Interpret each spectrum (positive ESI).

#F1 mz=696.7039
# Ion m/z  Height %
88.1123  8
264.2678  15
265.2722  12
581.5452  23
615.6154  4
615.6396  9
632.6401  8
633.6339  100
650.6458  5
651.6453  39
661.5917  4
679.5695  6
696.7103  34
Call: Mass differences fit C2H7N to 651.6453. Ranked ion formulas (unconfirmed): C48H90NO+ (score 0.77, explains 46%). Assuming C48H90NO+: peaks explained: 651.6453 C46H83O+, 633.6339 C46H81+, 615.6396 C43H83O+, 264.2678 C18H34N+. Elutes at 536 s.

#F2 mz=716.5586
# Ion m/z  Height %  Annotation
184.0728  19  C5H15NO4P+
575.5024  40  C37H67O4+
716.5555  100  precursor
Call: Likely formula C40H78NO7P ([M+H]+, ion C40H79NO7P+). Elutes at 396 s.

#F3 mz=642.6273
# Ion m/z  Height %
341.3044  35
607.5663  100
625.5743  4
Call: Likely inorganic or metal-containing ion. Elutes at 532 s.

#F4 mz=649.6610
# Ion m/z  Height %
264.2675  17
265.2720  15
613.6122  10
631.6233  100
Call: Ranked ion formulas (unconfirmed): C42H85N2O2+ (score 0.26, explains 75%). Elutes at 512 s.

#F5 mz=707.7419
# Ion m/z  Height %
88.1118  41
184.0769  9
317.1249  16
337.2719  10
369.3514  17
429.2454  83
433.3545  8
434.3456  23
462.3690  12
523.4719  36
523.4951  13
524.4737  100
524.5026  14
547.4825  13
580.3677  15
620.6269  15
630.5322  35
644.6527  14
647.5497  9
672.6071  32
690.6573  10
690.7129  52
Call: Mass differences fit NH3 to 690.7129. Fragments with one fitting formula: 88.1118 C5H14N+. Elutes at 533 s.

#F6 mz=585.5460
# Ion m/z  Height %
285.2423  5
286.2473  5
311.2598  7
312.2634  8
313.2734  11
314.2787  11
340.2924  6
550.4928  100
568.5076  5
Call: Ranked ion formulas (unconfirmed): C36H73O5+ (score 0.64, explains 66%). If right, neutral C36H72O5, [M+H]+. Assuming C36H73O5+: peaks explained: 313.2734 C19H37O3+, 311.2598 C19H35O3+, 285.2423 C17H33O3+. Elutes at 451 s.

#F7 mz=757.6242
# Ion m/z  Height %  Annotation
124.9913  3
184.0734  31  C5H15NO4P+
185.0780  6
262.2512  2  C18H32N+
574.4921  4  C33H69NO4P+
598.5745  8
598.6226  4
616.5652  5  C40H74NO3+
616.5992  28  C41H78NO2+
616.6252  13
698.4639  3
698.4954  5
698.5458  3  C40H77NO6P+ (loss of C3H9N)
739.6100  3  C43H84N2O5P+ (loss of H2O)
757.6300  100
Call: Tentative composition C43H86N2O6P+. Likely class: Sphingolipids. Elutes at 464 s.

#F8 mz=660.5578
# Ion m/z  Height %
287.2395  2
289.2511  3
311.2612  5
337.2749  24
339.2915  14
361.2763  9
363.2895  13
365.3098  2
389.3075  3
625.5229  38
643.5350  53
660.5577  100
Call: Ion formula C41H74NO5+; adduct and structure open. A better scan would help confirm this. Elutes at 452 s.

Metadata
Run type: pooled QC
Method: positive mode QTOF
Data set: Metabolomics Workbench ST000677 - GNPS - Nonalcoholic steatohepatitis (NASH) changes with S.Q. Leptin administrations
